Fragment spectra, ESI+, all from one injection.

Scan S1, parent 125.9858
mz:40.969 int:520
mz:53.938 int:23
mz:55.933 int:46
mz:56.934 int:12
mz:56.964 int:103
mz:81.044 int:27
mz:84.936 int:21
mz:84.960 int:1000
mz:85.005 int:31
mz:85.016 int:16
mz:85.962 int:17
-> Reads as inorganic or metal-containing ion. RT = 0.1 min

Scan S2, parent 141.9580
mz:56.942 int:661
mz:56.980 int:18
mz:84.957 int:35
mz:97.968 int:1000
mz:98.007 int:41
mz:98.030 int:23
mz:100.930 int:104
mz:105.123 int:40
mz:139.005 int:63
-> Reads as inorganic or metal-containing ion. RT = 0.3 min

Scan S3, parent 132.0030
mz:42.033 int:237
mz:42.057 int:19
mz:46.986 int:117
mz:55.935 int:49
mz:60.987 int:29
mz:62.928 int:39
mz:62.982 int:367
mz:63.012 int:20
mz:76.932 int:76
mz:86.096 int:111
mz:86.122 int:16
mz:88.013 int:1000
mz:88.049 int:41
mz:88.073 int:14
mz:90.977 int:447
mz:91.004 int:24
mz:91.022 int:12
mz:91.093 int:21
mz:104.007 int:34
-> Probably not a sample metabolite as such: salt cluster ion, C3H4NO2Na2+. This scan alone may not settle the call. RT = 0.3 min

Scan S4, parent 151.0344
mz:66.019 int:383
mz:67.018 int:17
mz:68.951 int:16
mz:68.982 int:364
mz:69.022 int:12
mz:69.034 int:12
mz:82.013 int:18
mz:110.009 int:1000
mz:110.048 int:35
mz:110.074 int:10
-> Tentative composition C3H7N2O5+. Another ion of the same compound would help confirm this. RT = 0.4 min.
Peaks: m/z 110.009 CH4NO5+ loss of C2H3N

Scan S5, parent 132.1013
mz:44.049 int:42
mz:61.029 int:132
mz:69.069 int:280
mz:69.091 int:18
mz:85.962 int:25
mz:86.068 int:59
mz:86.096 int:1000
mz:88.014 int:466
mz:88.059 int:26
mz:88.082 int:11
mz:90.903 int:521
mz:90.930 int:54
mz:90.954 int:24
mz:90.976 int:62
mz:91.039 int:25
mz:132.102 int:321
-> Tentatively Leucine, CC(C)CC(N)C(=O)O or a related isomer (C6H13NO2, [M+H]+). Class: Carboxylic acids and derivatives. RT = 0.5 min.
Structure candidates for C6H13NO2 [M+H]+, most likely first: Leucine, CC(C)CC(N)C(=O)O: 0.64 | Isoleucine, CCC(C)C(N)C(=O)O: 0.04 | none of these: 0.32
Peaks: m/z 132.102 C6H14NO2+ (precursor) | m/z 86.096 C5H12N+ loss of CH2O2 | m/z 69.069 C5H9+ loss of CH5NO2 | m/z 61.029 C2H5O2+ loss of C4H9N | m/z 44.049 C2H6N+ loss of C4H8O2

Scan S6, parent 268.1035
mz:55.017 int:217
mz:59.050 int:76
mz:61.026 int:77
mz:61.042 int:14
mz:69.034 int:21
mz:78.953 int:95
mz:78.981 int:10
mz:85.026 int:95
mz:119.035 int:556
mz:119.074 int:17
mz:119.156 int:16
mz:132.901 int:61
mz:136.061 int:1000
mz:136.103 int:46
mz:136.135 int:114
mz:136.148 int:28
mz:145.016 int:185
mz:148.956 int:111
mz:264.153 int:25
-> Tentatively Adenosine, Nc1ncnc2c1ncn2C1OC(CO)C(O)C1O or a related isomer (C10H13N5O4, [M+H]+). Class: Purine nucleosides. RT = 0.5 min.
Structure candidates for C10H13N5O4 [M+H]+, most likely first: Adenosine, Nc1ncnc2c1ncn2C1OC(CO)C(O)C1O: 0.34 | 2-(hydroxymethyl)-5-(2-imino-1H-purin-9-yl)oxolane-3,4-diol, N=c1nc2c(c[nH]1)ncn2C1OC(CO)C(O)C1O: 0.07 | none of these: 0.59
Peaks: m/z 136.061 C5H6N5+ | m/z 55.017 C3H3O+

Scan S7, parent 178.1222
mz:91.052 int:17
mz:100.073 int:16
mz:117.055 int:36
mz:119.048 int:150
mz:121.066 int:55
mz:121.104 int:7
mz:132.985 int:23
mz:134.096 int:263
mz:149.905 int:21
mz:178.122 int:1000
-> C11H16NO+; most likely C11H15NO as [M+H]+. No structure assigned. This scan alone may not settle the call. RT = 0.6 min.
Peaks: m/z 178.122 C11H16NO+ (precursor) | m/z 134.096 C9H12N+ loss of C2H4O | m/z 119.048 C8H7O+ loss of C3H9N

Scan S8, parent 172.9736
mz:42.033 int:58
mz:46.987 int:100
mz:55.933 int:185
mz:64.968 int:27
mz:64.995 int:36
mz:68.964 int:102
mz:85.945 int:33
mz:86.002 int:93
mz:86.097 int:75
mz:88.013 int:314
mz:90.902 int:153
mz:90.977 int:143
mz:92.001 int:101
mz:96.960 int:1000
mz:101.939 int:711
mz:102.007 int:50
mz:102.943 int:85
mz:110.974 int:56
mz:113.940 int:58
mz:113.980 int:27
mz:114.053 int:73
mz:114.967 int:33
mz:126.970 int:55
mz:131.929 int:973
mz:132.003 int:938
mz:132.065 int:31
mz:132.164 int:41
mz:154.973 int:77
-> Reads as inorganic or metal-containing ion. RT = 0.6 min

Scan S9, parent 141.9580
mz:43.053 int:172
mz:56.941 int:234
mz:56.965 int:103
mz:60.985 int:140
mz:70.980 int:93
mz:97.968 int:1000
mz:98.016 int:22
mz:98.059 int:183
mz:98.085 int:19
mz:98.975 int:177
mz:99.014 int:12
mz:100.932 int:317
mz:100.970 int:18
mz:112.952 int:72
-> Reads as inorganic or metal-containing ion. RT = 0.6 min

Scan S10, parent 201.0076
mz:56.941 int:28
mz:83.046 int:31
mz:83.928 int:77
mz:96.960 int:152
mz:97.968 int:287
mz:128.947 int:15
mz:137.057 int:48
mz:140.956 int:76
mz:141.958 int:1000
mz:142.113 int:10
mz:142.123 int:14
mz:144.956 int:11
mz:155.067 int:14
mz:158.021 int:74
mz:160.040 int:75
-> Reads as inorganic or metal-containing ion. RT = 0.6 min

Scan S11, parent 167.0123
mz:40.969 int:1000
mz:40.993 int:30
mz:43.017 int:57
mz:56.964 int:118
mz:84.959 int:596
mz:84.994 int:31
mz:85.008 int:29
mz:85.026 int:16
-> Reads as inorganic or metal-containing ion. RT = 0.7 min

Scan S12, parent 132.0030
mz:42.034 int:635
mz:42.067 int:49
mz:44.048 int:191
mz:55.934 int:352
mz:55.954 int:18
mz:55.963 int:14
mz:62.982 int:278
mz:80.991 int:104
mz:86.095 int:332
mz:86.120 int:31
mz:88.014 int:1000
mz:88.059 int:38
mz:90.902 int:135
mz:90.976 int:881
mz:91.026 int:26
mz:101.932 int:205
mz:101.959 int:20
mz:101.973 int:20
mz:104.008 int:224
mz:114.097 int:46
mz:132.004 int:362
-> Probably not a sample metabolite as such: salt cluster ion, C3H4NO2Na2+. This scan alone may not settle the call. RT = 0.7 min

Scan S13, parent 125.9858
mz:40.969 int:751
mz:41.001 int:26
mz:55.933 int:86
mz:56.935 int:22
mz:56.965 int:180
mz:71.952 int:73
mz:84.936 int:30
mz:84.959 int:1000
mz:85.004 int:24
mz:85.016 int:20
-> Reads as inorganic or metal-containing ion. RT = 0.8 min

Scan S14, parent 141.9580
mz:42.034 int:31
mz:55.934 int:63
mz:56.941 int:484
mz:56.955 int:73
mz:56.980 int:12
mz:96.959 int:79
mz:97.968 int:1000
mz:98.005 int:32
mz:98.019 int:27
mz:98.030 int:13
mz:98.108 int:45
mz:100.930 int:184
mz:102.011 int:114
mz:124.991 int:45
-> Reads as inorganic or metal-containing ion. RT = 1.0 min

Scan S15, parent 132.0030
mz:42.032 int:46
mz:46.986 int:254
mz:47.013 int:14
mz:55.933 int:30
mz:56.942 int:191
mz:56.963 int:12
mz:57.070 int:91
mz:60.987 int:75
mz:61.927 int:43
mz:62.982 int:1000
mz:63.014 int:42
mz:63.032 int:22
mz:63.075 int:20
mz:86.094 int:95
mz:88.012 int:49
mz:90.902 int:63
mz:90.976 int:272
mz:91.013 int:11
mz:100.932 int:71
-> Reads as inorganic or metal-containing ion. RT = 1.2 min

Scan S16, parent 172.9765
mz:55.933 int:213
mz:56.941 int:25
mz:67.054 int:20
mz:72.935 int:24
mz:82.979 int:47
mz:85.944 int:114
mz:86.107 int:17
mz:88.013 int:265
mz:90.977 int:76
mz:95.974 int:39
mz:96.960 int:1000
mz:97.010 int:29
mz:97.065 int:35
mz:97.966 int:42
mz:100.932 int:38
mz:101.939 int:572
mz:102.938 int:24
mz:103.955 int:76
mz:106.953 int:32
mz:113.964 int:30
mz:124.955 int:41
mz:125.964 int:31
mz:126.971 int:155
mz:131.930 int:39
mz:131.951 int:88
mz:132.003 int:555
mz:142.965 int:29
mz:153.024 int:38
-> Reads as inorganic or metal-containing ion. RT = 1.2 min

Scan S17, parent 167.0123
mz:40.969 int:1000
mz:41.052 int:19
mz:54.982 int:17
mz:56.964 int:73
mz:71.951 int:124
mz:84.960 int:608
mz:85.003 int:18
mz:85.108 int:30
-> Reads as inorganic or metal-containing ion. RT = 1.2 min

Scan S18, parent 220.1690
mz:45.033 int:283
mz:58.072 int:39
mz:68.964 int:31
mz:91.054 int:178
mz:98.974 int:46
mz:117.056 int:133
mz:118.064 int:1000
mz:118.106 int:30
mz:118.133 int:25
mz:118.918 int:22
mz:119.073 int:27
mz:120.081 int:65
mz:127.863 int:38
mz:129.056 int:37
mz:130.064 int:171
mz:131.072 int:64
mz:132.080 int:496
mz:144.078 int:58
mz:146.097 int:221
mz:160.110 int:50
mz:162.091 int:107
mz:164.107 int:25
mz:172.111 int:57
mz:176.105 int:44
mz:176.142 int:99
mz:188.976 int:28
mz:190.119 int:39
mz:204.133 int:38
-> C14H22NO+; most likely C14H21NO as [M+H]+. No structure assigned. RT = 1.4 min.
Peaks: m/z 176.142 C12H18N+ loss of C2H4O | m/z 176.105 C11H14NO+ loss of C3H8 | m/z 172.111 C12H14N+ loss of C2H8O | m/z 162.091 C10H12NO+ loss of C4H10 | m/z 160.110 C11H14N+ loss of C3H8O | m/z 146.097 C10H12N+ loss of C4H10O | m/z 132.080 C9H10N+ loss of C5H12O | m/z 120.081 C8H10N+ | m/z 118.064 C8H8N+ | m/z 117.056 C8H7N+• | m/z 91.054 C7H7+ | m/z 45.033 C2H5O+

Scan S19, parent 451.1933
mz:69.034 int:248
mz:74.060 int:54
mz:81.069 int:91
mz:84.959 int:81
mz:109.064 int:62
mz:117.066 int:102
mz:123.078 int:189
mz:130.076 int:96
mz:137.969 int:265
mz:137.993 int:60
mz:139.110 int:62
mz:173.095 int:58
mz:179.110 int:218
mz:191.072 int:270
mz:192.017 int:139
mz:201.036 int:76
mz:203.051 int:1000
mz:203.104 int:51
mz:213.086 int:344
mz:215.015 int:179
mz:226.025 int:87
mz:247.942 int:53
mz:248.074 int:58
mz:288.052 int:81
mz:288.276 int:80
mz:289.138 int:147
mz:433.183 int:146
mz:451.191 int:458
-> Tentative composition C21H32NaO9+. RT = 1.4 min.
Peaks: m/z 451.191 C21H32NaO9+ (precursor) | m/z 433.183 C21H30NaO8+ loss of H2O | m/z 215.015 C6H8NaO7+ | m/z 213.086 C12H14NaO2+ | m/z 203.104 C11H16NaO2+ | m/z 203.051 C6H12NaO6+ | m/z 201.036 C6H10NaO6+ | m/z 173.095 C12H13O+ | m/z 139.110 C7H16NaO+ | m/z 123.078 C6H12NaO+ | m/z 109.064 C7H9O+ | m/z 81.069 C6H9+ | m/z 69.034 C4H5O+

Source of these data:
Source: Thapsia garganica
Preparation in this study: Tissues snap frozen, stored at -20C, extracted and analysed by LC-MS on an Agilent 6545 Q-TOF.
Project: Thapsia Chemical Defense
